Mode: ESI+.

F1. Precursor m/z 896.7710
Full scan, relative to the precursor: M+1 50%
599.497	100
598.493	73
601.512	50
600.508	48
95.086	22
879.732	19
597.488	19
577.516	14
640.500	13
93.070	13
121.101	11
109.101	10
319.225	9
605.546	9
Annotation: Best ion formula, uncertain: C57H102NO6+. tR 11.2 min. Energy setting: 35.

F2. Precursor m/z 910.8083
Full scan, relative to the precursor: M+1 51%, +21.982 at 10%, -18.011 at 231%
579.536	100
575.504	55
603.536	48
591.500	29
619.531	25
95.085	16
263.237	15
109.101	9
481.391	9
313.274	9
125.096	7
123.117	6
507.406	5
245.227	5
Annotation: Best ion formula, uncertain: C55H108NO8+. tR 11.2 min. Energy setting: 35.

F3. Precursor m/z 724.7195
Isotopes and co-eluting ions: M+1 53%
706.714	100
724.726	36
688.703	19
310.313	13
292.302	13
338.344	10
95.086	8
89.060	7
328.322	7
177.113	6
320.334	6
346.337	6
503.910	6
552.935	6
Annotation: Best ion formula, uncertain: C46H94NO4+. A better scan would help confirm this. tR 11.2 min. Energy setting: 35.

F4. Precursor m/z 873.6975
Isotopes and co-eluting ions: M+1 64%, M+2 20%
873.695	100	C55H94NaO6+ precursor
616.502	3
595.471	3
548.542	3
593.455	2
619.471	2
589.483	2	C37H65O5+
546.526	2
97.080	2
617.515	2	C39H69O5+
277.216	2	C18H29O2+
573.488	2	C37H65O4+
97.076	1
165.091	1	C10H13O2+
Annotation: Best ion formula, uncertain: C55H94NaO6+. tR 11.3 min. Energy setting: 35.

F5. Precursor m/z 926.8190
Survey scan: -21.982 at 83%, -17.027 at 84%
563.542	100	C37H71O3+
891.781	93	C59H103O5+ (loss of H2O + NH3)
311.237	36	C22H31O+
609.524	35	C41H69O3+
321.241	29
615.501	29	C39H67O5+
644.534	29
649.521	25
643.530	21	C41H71O5+
867.830	19
844.145	18
265.949	18
309.873	18
102.091	18
Annotation: Best ion formula, uncertain: C59H108NO6+. tR 11.2 min. Energy setting: 35.

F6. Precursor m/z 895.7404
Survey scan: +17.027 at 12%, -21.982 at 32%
895.737	100	C55H100NaO7+ precursor
598.492	10	C37H67NaO4+•
578.524	9
604.539	9
639.497	7	C39H68NaO5+
600.509	6
319.225	6	C18H32NaO3+
577.520	6	C37H69O4+
580.539	5
597.489	5	C39H65O4+
613.482	5
599.504	4
576.508	4
95.085	3	C7H11+
Annotation: Best ion formula, uncertain: C55H100NaO7+. tR 11.2 min. Energy setting: 35.

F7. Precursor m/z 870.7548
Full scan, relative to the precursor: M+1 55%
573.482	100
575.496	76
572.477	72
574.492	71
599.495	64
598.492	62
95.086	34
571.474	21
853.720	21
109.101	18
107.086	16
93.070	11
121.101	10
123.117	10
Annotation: Best ion formula, uncertain: C55H100NO6+. tR 11.2 min. Energy setting: 35.

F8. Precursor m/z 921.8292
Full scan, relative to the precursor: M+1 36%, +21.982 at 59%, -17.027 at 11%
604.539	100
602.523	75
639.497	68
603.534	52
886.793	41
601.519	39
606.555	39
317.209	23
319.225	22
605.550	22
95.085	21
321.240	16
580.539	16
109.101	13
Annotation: Best ion formula, uncertain: C57H110NO7+. The selected precursor is its M+1 isotope peak. tR 11.1 min. Energy setting: 35.

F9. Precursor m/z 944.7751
615.499	100	C39H67O5+
617.514	67	C39H69O5+
277.216	65	C18H29O2+
605.551	50	C39H73O4+
599.504	29	C39H67O4+
647.504	17	C43H67O4+
95.085	14	C7H11+
603.536	13	C39H71O4+
645.545	9	C41H73O5+
109.101	9	C8H13+
151.112	7	C10H15O+
105.070	6	C8H9+
161.132	6	C12H17+
95.049	6	C6H7O+
Annotation: Best ion formula, uncertain: C61H102NO6+. The spectrum may be mixed. tR 11.3 min. Energy setting: 35.

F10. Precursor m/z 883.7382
883.739	100	C54H100NaO7+ precursor
606.554	19
866.699	18
299.201	15	C20H27O2+
480.379	11
141.091	10	C8H13O2+
605.549	10
625.550	9
95.086	9	C7H11+
420.249	8	C22H37NaO6+•
670.011	8
550.490	8
313.275	7	C19H37O3+
416.869	7
Annotation: Best ion formula, uncertain: C54H100NaO7+. tR 11.3 min. Energy setting: 35.

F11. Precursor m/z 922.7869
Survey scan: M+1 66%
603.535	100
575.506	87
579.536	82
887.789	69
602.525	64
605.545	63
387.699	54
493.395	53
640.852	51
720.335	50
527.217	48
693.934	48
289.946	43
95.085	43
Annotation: Best ion formula, uncertain: C59H104NO6+. tR 11.3 min. Energy setting: 35.

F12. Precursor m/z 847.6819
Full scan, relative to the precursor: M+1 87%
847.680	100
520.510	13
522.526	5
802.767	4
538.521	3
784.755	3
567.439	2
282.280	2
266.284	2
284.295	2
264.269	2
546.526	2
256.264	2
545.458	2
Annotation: The ion is C53H92NaO6+. Another ion of the same compound would help confirm this. tR 11.2 min. Energy setting: 35.

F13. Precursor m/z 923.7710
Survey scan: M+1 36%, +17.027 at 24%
923.766	100	C57H104NaO7+ precursor
641.510	5	C39H70NaO5+
639.498	5	C39H68NaO5+
604.540	4
133.086	3
319.225	2	C18H32NaO3+
640.502	2
95.085	2	C7H11+
109.101	2	C8H13+
552.505	2
578.521	2
603.533	2
551.506	1	C35H67O4+
177.112	1
Annotation: Best ion formula, uncertain: C57H104NaO7+. tR 11.2 min. Energy setting: 35.

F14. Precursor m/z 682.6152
369.353	100	C27H45+
89.060	48
133.086	29
367.338	20
161.133	17	C12H17+
147.117	16	C11H15+
177.112	14
95.085	14	C7H11+
109.101	13	C8H13+
81.070	13	C6H9+
85.101	10	C6H13+
87.044	10	C4H7O2+
121.101	9	C9H13+
385.349	9
Annotation: Probably CE 18:2;O, C45H76O3, as [M+NH4]+. The spectrum may be mixed. tR 11.3 min. Energy setting: 35.

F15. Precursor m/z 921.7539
603.533	100
605.544	71
604.539	65
640.502	63	C39H69NaO5+•
575.505	40	C37H67O4+
887.798	40
602.524	40
606.554	38
577.519	35	C37H69O4+
95.085	35	C7H11+
579.536	32	C37H71O4+
639.497	30
607.559	30
467.374	30	C28H51O5+
Annotation: Best ion formula, uncertain: C57H102NaO7+. The spectrum may be mixed. tR 11.2 min. Energy setting: 35.

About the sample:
Species: Homo sapiens
Acquired on: Obitrap ID-X Tribrid
Decomposition stage: Fresh
Clinical group: deceased body donor
Time: 2-10 days (fresh, pre-placement)
Material: tibial bone
Method: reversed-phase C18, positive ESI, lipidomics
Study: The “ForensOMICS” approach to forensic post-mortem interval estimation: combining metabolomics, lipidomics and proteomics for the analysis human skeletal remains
